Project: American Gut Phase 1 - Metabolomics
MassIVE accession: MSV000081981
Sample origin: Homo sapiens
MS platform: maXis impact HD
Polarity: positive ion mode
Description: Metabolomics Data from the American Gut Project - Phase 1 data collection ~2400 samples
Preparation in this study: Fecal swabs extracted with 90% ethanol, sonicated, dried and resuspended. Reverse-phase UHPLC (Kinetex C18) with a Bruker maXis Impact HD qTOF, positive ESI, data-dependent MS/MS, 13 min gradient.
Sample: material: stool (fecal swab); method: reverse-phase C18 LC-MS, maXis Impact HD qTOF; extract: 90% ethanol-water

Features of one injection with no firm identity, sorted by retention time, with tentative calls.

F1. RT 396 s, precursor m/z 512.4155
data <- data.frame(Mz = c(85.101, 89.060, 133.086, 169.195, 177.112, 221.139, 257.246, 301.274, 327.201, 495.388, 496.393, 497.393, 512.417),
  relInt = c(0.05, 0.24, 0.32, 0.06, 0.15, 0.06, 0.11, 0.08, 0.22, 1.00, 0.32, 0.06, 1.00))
Tentatively Dodecylheptaglycol, CCCCCCCCCCCCOCCOCCOCCOCCOCCOCCOCCO or a related isomer (C26H54O8, [M+NH4]+). Class: Organooxygen compounds. Confidence 0.69.
Peaks: 512.417: C26H58NO8+ (precursor) | 495.388: C26H55O8+ loss of NH3 | 327.201: C14H31O8+ loss of C12H27N | 257.246: C16H33O2+ | 169.195: C12H25+ | 133.086: C6H13O3+ | 89.060: C4H9O2+ | 85.101: C6H13+
Candidates for C26H54O8 [M+NH4]+, with the chance of each: Dodecylheptaglycol, CCCCCCCCCCCCOCCOCCOCCOCCOCCOCCOCCO (0.69) | not listed (0.31)

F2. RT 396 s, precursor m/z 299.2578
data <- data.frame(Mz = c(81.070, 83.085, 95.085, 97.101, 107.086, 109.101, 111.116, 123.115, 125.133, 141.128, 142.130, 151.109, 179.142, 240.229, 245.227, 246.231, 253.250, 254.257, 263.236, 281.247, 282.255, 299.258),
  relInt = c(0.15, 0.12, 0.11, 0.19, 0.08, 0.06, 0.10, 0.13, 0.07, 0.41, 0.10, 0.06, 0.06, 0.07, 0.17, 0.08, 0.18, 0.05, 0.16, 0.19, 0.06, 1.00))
Ion C18H35O3+, likely [M+H]+ of C18H34O3; structure open. Confidence 0.86.
Peaks: 299.258: C18H35O3+ (precursor) | 281.247: C18H33O2+ loss of H2O | 263.236: C18H31O+ loss of 2 H2O | 245.227: C18H29+ loss of 3 H2O | 141.128: C9H17O+ loss of C9H18O2 | 125.133: C9H17+ loss of C9H18O3 | 111.116: C8H15+ loss of C10H20O3 | 109.101: C8H13+ loss of C10H22O3 | 107.086: C8H11+ loss of C10H24O3 | 97.101: C7H13+ | 95.085: C7H11+ | 83.085: C6H11+ | 81.070: C6H9+
Candidates for C18H34O3 [M+H]+, with the chance of each: 10-Oxooctadecanoic acid, CCCCCCCCC(=O)CCCCCCCCC(=O)O (0.26) | FA 18:1+1O, CCCCCCCCC1OC1CCCCCCCC(=O)O (0.05) | not listed (0.69)

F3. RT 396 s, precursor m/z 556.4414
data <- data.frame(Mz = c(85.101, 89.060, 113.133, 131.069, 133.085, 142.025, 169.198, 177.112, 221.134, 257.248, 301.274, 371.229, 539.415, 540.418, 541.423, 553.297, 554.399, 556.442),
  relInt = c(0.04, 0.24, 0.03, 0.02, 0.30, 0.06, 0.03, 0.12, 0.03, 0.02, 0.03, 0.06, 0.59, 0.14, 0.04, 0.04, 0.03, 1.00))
Tentatively Octaethylene glycol monododecyl ether, CCCCCCCCCCCCOCCOCCOCCOCCOCCOCCOCCOCCO or a related isomer (C28H58O9, [M+NH4]+). Confidence 0.62.
Peaks: 556.442: C28H62NO9+ (precursor) | 539.415: C28H59O9+ loss of NH3 | 301.274: C18H37O3+ | 257.248: C16H33O2+ | 142.025: C6H6O4+• | 133.085: C6H13O3+ | 131.069: C6H11O3+ | 113.133: C8H17+ | 89.060: C4H9O2+ | 85.101: C6H13+
Candidates for C28H58O9 [M+NH4]+, with the chance of each: Octaethylene glycol monododecyl ether, CCCCCCCCCCCCOCCOCCOCCOCCOCCOCCOCCOCCO (0.62) | not listed (0.38)

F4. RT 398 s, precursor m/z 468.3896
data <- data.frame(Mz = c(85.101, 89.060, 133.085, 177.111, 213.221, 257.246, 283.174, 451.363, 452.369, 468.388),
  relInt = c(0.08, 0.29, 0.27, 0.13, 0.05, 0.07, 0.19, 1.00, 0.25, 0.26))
Tentatively Hexaethylene glycol monododecyl ether, CCCCCCCCCCCCOCCOCCOCCOCCOCCOCCO or a related isomer (C24H50O7, [M+NH4]+). Class: Organooxygen compounds. Confidence 0.70.
Peaks: 468.388: C24H54NO7+ (precursor) | 451.363: C24H51O7+ loss of NH3 | 283.174: C12H27O7+ loss of C12H27N | 257.246: C16H33O2+ | 213.221: C14H29O+ | 85.101: C6H13+
Candidates for C24H50O7 [M+NH4]+, with the chance of each: Hexaethylene glycol monododecyl ether, CCCCCCCCCCCCOCCOCCOCCOCCOCCOCCO (0.70) | not listed (0.30)

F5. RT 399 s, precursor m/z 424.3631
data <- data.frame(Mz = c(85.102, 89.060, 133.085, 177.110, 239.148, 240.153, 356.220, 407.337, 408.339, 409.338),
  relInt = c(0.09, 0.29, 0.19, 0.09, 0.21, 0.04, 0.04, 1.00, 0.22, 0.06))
Likely Laureth-5, CCCCCCCCCCCCOCCOCCOCCOCCOCCO or a close isomer (C22H46O6, [M+NH4]+). Class: Organooxygen compounds. Confidence 0.78.
Peaks: 407.337: C22H47O6+ loss of NH3 | 239.148: C10H23O6+ loss of C12H27N | 85.102: C6H13+
Candidates for C22H46O6 [M+NH4]+, with the chance of each: Laureth-5, CCCCCCCCCCCCOCCOCCOCCOCCOCCO (0.78) | CCCCCCCCC(C)CCOCCOCCOCCOCCOCCO (0.03) | not listed (0.19)

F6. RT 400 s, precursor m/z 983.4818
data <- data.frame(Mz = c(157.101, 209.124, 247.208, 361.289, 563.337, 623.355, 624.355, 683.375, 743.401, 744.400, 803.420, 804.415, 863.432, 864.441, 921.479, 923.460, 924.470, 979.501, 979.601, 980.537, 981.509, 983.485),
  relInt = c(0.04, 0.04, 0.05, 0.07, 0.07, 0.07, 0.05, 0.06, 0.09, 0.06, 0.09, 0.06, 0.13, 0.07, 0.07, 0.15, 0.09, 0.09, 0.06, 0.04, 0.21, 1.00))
Best ion formula, uncertain: C47H76NaO20+. Confidence 0.83.
Peaks: 983.485: C47H76NaO20+ (precursor) | 923.460: C45H72NaO18+ loss of C2H4O2 | 921.479: C46H74NaO17+ loss of CH2O3 | 804.415: C39H64O17+• | 803.420: C41H64NaO14+ loss of C6H12O6 | 683.375: C37H56NaO10+ | 623.355: C35H52NaO8+ | 563.337: C26H52NaO11+ | 361.289: C27H37+ | 157.101: C12H13+

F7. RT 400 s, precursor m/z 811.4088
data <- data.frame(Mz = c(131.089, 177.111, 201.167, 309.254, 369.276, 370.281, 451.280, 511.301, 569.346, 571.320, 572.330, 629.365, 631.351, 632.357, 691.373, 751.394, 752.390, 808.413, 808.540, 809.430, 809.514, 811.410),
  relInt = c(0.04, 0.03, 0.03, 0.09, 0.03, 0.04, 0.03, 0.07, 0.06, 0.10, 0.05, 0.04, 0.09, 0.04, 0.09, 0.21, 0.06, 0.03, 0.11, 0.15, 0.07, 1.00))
Best ion formula, uncertain: C39H64NaO16+.

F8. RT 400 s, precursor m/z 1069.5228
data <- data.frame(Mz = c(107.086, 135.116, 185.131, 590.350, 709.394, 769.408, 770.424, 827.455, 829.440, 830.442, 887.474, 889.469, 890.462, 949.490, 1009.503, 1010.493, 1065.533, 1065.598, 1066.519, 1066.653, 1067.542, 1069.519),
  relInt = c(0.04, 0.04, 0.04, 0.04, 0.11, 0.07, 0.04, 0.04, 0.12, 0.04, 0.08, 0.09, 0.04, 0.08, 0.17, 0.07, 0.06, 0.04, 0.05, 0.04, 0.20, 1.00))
Best ion formula, uncertain: C51H82NaO22+. This scan alone may not settle the call.

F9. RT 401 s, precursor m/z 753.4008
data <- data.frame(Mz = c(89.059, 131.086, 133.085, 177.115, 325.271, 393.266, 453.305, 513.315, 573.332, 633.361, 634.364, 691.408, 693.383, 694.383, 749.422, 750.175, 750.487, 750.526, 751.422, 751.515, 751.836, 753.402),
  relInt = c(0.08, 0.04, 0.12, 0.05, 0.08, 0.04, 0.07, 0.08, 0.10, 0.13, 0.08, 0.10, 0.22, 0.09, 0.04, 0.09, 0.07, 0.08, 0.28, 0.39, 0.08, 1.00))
Small ions: 133.085 C6H13O3+, 89.059 C4H9O2+.

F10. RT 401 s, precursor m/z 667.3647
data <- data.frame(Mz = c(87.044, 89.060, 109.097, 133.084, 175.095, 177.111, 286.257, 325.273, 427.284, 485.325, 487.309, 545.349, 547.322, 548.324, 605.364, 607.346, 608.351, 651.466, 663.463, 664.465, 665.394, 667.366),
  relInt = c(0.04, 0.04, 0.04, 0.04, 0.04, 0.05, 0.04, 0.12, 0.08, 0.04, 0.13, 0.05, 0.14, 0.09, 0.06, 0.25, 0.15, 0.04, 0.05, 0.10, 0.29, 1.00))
Small ions: 89.060 C4H9O2+, 87.044 C4H7O2+.

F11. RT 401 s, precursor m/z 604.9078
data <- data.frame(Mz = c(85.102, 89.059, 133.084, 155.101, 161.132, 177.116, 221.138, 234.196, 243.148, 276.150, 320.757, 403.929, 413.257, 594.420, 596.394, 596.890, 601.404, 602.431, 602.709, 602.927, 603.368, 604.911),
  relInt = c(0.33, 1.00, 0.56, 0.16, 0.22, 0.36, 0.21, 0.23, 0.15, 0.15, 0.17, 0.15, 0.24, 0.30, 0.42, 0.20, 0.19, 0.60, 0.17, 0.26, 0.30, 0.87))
Small ions: 161.132 C12H17+, 89.059 C4H9O2+, 85.102 C6H13+.

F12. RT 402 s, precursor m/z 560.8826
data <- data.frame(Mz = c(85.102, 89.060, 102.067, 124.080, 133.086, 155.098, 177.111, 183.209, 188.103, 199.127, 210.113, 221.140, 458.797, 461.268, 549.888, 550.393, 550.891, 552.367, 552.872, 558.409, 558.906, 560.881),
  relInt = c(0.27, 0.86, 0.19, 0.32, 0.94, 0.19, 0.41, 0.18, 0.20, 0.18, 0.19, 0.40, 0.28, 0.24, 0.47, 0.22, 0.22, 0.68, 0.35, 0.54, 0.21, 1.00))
Small ions: 133.086 C6H13O3+, 89.060 C4H9O2+, 85.102 C6H13+.

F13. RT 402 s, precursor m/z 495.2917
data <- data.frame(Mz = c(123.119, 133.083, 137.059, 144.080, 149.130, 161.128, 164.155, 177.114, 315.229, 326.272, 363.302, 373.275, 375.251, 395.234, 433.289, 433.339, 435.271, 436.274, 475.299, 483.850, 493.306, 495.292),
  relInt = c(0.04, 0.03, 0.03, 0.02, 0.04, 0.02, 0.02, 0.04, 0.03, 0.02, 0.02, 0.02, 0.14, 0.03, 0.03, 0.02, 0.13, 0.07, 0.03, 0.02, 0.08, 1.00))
Best ion formula, uncertain: C25H44NaO8+.

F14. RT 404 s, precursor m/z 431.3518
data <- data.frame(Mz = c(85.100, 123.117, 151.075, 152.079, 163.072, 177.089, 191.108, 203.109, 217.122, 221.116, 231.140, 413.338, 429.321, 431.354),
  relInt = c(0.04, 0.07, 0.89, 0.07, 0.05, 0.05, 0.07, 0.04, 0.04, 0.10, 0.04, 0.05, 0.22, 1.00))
Formula candidates: C28H47O3+ (28% of fragment height). Under C28H47O3+: assigned ions: 221.116 C13H17O3+, 217.122 C14H17O2+, 151.075 C9H11O2+, 123.117 C9H15+.

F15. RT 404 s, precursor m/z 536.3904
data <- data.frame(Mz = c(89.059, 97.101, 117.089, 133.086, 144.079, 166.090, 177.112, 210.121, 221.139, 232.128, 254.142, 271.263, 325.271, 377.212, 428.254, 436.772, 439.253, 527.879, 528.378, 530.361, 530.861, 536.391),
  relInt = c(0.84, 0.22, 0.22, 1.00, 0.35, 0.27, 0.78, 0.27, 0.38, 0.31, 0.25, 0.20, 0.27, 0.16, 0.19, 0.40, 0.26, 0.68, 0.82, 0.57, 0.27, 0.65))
Best ion formula, uncertain: C29H55NNaO6+.

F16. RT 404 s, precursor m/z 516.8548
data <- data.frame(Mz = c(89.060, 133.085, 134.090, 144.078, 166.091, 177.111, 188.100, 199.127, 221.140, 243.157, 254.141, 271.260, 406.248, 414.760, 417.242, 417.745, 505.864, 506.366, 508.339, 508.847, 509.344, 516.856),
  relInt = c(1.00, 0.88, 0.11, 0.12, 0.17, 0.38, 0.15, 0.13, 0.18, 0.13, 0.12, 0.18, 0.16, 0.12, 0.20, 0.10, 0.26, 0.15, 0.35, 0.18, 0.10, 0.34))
Small ions: 89.060 C4H9O2+.

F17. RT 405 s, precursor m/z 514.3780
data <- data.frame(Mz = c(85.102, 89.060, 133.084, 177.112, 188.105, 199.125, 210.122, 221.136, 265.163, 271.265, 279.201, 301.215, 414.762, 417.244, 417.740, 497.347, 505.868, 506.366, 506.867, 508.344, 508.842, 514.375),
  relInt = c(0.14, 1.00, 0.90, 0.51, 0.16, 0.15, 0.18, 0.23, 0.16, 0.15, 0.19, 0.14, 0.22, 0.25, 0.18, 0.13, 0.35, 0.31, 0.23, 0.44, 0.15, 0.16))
Small ions: 89.060 C4H9O2+, 85.102 C6H13+.

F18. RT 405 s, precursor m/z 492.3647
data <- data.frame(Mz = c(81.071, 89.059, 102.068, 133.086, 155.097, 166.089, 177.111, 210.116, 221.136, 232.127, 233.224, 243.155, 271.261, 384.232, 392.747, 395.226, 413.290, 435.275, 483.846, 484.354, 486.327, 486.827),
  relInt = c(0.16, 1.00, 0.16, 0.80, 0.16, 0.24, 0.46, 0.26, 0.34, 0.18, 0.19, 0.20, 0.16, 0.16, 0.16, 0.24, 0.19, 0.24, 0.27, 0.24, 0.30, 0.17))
Small ions: 133.086 C6H13O3+, 89.059 C4H9O2+.

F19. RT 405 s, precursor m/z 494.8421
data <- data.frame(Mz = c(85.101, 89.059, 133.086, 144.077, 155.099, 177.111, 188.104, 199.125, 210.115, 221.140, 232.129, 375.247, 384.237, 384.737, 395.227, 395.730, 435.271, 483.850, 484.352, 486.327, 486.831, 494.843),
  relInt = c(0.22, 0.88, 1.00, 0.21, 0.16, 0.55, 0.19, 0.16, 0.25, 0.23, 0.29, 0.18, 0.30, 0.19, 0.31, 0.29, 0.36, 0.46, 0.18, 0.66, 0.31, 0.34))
Small ions: 133.086 C6H13O3+, 89.059 C4H9O2+, 85.101 C6H13+.

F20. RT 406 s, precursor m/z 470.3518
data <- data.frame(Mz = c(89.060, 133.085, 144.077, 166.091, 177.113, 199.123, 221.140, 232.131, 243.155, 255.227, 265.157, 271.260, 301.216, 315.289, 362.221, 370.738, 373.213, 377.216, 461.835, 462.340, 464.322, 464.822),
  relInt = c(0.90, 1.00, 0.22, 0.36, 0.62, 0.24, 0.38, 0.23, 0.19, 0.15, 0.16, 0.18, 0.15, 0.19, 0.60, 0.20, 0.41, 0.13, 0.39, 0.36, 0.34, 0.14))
Small ions: 133.085 C6H13O3+, 89.060 C4H9O2+.

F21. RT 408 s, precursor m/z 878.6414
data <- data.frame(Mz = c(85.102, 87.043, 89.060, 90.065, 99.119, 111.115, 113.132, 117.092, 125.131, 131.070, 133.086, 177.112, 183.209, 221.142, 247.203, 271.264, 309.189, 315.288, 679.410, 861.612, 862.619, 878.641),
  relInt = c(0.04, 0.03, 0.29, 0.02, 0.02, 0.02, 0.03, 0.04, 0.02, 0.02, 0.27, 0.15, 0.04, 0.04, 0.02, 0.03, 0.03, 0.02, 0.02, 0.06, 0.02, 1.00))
Best ion formula, uncertain: C43H92NO16+. Confidence 0.71.
Peaks: 878.641: C43H92NO16+ (precursor) | 861.612: C43H89O16+ loss of NH3 | 679.410: C30H63O16+ loss of C13H29N | 315.288: C19H39O3+ | 309.189: C14H29O7+ | 133.086: C6H13O3+ | 131.070: C6H11O3+ | 113.132: C8H17+ | 89.060: C4H9O2+ | 87.043: C4H7O2+
Candidates for C43H88O16 [M+NH4]+, with the chance of each: CCCCCCCCCCCCCOCCOCCOCCOCCOCCOCCOCCOCCOCCOCCOCCOCCOCCOCCOCCO (0.36) | CC(C)CCCCCCCCCCOCCOCCOCCOCCOCCOCCOCCOCCOCCOCCOCCOCCOCCOCCOCCO (0.07) | not listed (0.57)

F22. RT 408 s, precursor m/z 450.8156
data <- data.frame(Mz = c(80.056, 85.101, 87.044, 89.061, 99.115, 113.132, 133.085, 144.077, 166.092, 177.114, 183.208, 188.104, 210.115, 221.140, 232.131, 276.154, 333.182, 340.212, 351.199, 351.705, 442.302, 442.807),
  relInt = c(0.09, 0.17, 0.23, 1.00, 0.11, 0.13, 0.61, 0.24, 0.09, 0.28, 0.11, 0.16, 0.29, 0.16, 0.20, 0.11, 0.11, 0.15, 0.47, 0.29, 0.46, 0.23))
Small ions: 133.085 C6H13O3+, 113.132 C8H17+, 87.044 C4H7O2+, 85.101 C6H13+.
